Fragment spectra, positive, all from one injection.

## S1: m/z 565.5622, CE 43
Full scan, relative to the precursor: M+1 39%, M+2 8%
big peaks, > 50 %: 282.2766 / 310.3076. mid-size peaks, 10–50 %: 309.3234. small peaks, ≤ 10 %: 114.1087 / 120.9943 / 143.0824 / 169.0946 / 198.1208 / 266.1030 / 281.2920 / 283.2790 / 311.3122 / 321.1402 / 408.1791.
[M+H]+ of C36H72N2O2; probably N-[2-(hexadecanoylamino)ethyl]octadecanamide, CCCCCCCCCCCCCCCCCC(=O)NCCNC(=O)CCCCCCCCCCCCCCC or a near isomer. Retention 17.5 min.
Chance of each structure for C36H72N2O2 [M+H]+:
  0.72 N-[2-(hexadecanoylamino)ethyl]octadecanamide, CCCCCCCCCCCCCCCCCC(=O)NCCNC(=O)CCCCCCCCCCCCCCC
  0.28 not listed
Peaks:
  281.2920 C18H37N2+
  282.2766 C18H36NO+
  309.3234 C20H41N2+
  310.3076 C20H40NO+

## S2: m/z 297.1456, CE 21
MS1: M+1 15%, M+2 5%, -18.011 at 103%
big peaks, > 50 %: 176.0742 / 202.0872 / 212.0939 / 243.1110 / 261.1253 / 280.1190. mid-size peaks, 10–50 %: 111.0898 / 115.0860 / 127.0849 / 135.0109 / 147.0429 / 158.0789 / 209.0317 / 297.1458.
Neutral losses: NH3 to 280.1190, 2 H2O to 261.1253. By mass alone: 115.0860 C5H11N2O+. Retention 17.4 min.

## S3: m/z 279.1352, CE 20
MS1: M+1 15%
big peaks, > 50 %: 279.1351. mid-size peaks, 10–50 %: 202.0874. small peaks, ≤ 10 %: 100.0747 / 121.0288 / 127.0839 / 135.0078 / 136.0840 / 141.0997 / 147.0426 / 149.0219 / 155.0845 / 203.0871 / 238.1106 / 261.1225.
By mass alone: 155.0845 C12H11+, 100.0747 C5H10NO+. Retention 17.4 min.

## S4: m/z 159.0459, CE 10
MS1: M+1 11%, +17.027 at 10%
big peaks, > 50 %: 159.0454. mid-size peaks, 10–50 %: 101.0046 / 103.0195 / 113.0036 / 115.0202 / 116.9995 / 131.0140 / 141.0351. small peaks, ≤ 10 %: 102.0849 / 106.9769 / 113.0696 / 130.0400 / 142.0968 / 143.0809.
Neutral losses: H2O to 141.0351, C2H4 to 131.0140, C3H6 to 116.9995, C2H6O to 113.0036. By mass alone: 113.0696 C5H9N2O+. Retention 17.5 min.

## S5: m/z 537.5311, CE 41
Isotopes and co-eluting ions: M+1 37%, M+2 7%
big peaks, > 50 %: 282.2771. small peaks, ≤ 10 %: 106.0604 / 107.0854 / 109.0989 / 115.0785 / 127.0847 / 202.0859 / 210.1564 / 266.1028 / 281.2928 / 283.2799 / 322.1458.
Tentatively N-[2-(hexadecanoylamino)ethyl]hexadecanamide, CCCCCCCCCCCCCCCC(=O)NCCNC(=O)CCCCCCCCCCCCCCC or a related isomer (C34H68N2O2, [M+H]+). Retention 17.5 min.
Chance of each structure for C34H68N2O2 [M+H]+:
  0.66 N-[2-(hexadecanoylamino)ethyl]hexadecanamide, CCCCCCCCCCCCCCCC(=O)NCCNC(=O)CCCCCCCCCCCCCCC
  0.34 not listed
Peaks:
  281.2928 C18H37N2+
  282.2771 C18H36NO+

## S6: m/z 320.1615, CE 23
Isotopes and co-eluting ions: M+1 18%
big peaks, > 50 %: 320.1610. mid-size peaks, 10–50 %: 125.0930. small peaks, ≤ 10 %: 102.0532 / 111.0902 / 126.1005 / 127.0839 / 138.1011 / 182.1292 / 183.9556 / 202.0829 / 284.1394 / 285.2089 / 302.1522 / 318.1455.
Neutral losses: 2 H2O to 284.1394. By mass alone: 138.1011 C7H12N3+. Retention 17.5 min.

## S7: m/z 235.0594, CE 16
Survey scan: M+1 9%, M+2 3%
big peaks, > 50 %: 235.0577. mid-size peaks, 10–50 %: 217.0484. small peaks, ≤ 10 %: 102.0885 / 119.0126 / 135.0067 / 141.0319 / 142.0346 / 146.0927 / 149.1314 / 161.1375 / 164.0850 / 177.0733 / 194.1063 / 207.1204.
Neutral losses: H2O to 217.0484. Retention 17.5 min.

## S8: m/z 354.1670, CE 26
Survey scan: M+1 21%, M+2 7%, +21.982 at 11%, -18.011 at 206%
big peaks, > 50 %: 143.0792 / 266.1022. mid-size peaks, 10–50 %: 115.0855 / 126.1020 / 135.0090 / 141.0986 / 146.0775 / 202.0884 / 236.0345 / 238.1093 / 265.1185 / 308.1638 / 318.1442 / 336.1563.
Neutral losses: H2O to 336.1563. By mass alone: 115.0855 C5H11N2O+. Retention 17.4 min.

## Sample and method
Source: Homo sapiens
Acquired on: Agilent 6550 QTOF
Sample: method: HILIC positive mode; material: follicular fluid; sample source: Follicular fluid; fertility status: Control
Data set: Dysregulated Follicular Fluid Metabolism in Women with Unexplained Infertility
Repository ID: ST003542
